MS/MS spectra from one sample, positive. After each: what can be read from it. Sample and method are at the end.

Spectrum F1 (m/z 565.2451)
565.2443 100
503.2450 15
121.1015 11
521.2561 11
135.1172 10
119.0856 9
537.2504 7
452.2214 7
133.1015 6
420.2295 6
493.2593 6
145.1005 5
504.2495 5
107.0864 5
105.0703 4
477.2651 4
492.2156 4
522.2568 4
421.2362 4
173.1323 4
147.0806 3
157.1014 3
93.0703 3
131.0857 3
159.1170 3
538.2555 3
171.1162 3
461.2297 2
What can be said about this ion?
Losses from the precursor: CO to 537.2504, CO2 to 521.2561. Low-mass fragments fit 173.1323 C13H17+, 171.1162 C13H15+, 159.1170 C12H15+, 157.1014 C12H13+, 145.1005 C11H13+, 135.1172 C10H15+, 133.1015 C10H13+, 131.0857 C10H11+, 121.1015 C9H13+, 119.0856 C9H11+, 105.0703 C8H9+, 93.0703 C7H9+. Observed at 17.3 min.

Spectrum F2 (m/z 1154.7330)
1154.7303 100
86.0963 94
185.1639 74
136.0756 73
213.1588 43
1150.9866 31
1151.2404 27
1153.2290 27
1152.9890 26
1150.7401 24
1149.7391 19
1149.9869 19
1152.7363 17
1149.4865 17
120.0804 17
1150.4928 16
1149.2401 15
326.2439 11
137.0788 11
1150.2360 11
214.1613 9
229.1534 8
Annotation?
Low-mass fragments fit 136.0756 C8H10NO+, 120.0804 C8H10N+, 86.0963 C5H12N+. Possible markers: 136.0756 (tyrosine immonium), 120.0804 (phenylalanine immonium), 86.0963 (leucine or isoleucine immonium). Observed at 8.2 min.

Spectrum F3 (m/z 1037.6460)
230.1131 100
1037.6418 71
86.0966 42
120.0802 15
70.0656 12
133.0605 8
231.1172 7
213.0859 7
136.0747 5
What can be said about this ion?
Low-mass fragments fit 120.0802 C8H10N+, 86.0966 C5H12N+, 70.0656 C4H8N+. Possible markers: 86.0966 (leucine or isoleucine immonium). Observed at 8.4 min.

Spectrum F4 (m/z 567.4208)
121.1011 100 C9H13+
567.4169 80 C40H55O2+ precursor
135.1164 71 C10H15+
119.0854 63 C9H11+
107.0858 41 C8H11+
147.0798 37 C10H11O+
145.1006 36 C11H13+
133.1007 34 C10H13+
93.0698 34 C7H9+
105.0699 30 C8H9+
173.1317 28 C13H17+
184.0724 28
157.1005 27 C12H13+
131.0853 20 C10H11+
175.1483 19 C13H19+
159.1160 19 C12H15+
135.0804 19 C9H11O+
197.1329 19 C15H17+
171.1163 19 C13H15+
109.1006 19 C8H13+
143.0849 18 C11H11+
187.1466 18
161.0962 17 C11H13O+
91.0541 17 C7H7+
199.1474 16 C15H19+
169.0999 16
183.1156 16
185.1333 15 C14H17+
What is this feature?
Best ion formula, uncertain: C40H55O2+. (p = 0.70). Observed at 16.9 min.
Ranked candidates for C40H54O2 [M+H]+: Eschscholtzxanthin, CC(C=CC=CC(C)=CC=CC(C)=CC=C1C(C)=CC(O)CC1(C)C)=CC=CC(C)=CC=C1C(C)=CC(O)CC1(C)C (21%); CC(C=CC=C(C)C=CC1C(C)=CC=CC1(C)C)=CC=CC=C(C)C=CC=C(C)C(=O)CC1=C(C)CC(O)CC1(C)C (in silico) (3%); none of these (76%)

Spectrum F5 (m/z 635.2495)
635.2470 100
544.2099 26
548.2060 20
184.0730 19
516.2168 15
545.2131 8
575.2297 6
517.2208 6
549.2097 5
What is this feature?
Losses from the precursor: C2H4O2 to 575.2297. Tentative formulas, best first: C30H44NaO11S+ (score 0.41, explains 100%). Observed at 16.1 min.

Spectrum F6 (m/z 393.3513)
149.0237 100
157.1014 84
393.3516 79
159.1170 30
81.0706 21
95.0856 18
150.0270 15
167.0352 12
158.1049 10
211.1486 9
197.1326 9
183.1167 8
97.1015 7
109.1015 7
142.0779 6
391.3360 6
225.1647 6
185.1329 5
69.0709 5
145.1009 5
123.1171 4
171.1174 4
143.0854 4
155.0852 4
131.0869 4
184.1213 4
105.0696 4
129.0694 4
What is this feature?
Low-mass fragments fit 159.1170 C12H15+, 157.1014 C12H13+, 109.1015 C8H13+, 97.1015 C7H13+, 95.0856 C7H11+. Observed at 18.8 min.

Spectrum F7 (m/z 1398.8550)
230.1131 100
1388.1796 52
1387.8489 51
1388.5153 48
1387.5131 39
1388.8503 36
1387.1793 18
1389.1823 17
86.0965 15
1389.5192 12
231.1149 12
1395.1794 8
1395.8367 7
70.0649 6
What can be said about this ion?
Low-mass fragments fit 86.0965 C5H12N+, 70.0649 C4H8N+. Observed at 8.7 min.

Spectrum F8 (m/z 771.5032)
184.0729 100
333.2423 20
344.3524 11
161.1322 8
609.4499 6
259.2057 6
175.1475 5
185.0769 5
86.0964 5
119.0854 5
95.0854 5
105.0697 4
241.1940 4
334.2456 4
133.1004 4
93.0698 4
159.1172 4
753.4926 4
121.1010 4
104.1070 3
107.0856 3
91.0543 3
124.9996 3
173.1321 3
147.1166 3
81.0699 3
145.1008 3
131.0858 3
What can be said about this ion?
Low-mass fragments fit 161.1322 C12H17+, 86.0964 C5H12N+. Observed at 17.2 min.

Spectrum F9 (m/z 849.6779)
425.3409 100 C29H45O2+
191.1063 35 C12H15O2+
426.3446 27
407.3305 16 C29H43O+
184.0730 14
173.0955 5 C12H13O+
175.1117 5 C12H15O+
192.1105 4
408.3345 4
427.3471 3
241.1597 2
Best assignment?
Best ion formula, uncertain: C58H89O4+. (p = 0.75). Observed at 17.1 min.

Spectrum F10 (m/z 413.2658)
413.2662 100 C24H38NaO4+ precursor
411.3244 12
189.0902 8 C12H13O2+
95.0865 5 C7H11+
What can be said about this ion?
Best ion formula, uncertain: C24H38NaO4+. (p = 0.51). Observed at 18.6 min.
Ranked candidates for C24H38O4 [M+Na]+: 12-Ketolithocholic acid, CC(CCC(=O)O)C1CCC2C3CCC4CC(O)CCC4(C)C3CC(=O)C12C (11%); none of these (89%)

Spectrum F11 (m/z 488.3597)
104.1070 100 C5H14NO+
488.3575 35 C26H50NO7+ precursor
132.1017 16 C6H14NO2+
105.1108 6
86.0962 5 C5H12N+
Best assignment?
Likely CCCCCCC=CCCCCCCCC(=O)OCC(O)COC(OCC[N+](C)(C)C)C(=O)[O-] or a close isomer (C26H49NO7, [M+H]+). (p = 0.77). Observed at 12.7 min.
Ranked candidates for C26H49NO7 [M+H]+: CCCCCCC=CCCCCCCCC(=O)OCC(O)COC(OCC[N+](C)(C)C)C(=O)[O-] (77%); none of these (23%)

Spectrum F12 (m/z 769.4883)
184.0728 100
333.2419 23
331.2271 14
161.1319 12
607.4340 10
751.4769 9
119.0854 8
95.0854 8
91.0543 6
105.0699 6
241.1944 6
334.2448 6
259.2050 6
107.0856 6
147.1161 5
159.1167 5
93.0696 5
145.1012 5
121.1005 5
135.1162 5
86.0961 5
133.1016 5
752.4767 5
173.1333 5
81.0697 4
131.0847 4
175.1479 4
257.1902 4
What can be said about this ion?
Low-mass fragments fit 161.1319 C12H17+, 159.1167 C12H15+, 145.1012 C11H13+, 119.0854 C9H11+, 107.0856 C8H11+, 105.0699 C8H9+, 95.0854 C7H11+, 93.0696 C7H9+, 91.0543 C7H7+. Observed at 18.3 min.

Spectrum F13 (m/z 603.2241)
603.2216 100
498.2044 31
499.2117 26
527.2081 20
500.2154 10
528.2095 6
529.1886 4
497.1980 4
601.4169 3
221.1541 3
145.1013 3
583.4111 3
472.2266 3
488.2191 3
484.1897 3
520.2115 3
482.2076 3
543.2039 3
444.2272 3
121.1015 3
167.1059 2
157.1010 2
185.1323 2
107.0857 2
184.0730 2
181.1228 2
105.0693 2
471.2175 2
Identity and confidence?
Best ion formula, uncertain: C35H31N4O6+. Observed at 15.7 min.

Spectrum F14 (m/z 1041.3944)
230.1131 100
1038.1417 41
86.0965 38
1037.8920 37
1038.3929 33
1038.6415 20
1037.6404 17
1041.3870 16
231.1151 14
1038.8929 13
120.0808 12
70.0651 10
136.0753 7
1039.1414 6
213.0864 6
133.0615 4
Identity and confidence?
Low-mass fragments fit 120.0808 C8H10N+, 86.0965 C5H12N+, 70.0651 C4H8N+. Possible markers: 86.0965 (leucine or isoleucine immonium). Observed at 8.0 min.

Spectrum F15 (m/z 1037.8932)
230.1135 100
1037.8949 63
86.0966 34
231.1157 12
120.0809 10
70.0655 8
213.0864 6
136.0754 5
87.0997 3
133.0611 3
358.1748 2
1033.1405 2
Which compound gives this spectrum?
Low-mass fragments fit 120.0809 C8H10N+, 86.0966 C5H12N+, 70.0655 C4H8N+. Possible markers: 86.0966 (leucine or isoleucine immonium). Observed at 8.5 min.

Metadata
Source: Orbicella faveolata
Instrument: impact II
Preparation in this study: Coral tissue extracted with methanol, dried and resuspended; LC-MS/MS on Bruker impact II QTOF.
Sample: material: coral tissue extract; time: Winter; setting: ECA; treatment: amoxicillin and epoxy; health: healthy (SCTLD absent)
Study: Orbicella faveolata Coral Study (NSU Summer and Fall samples)
MassIVE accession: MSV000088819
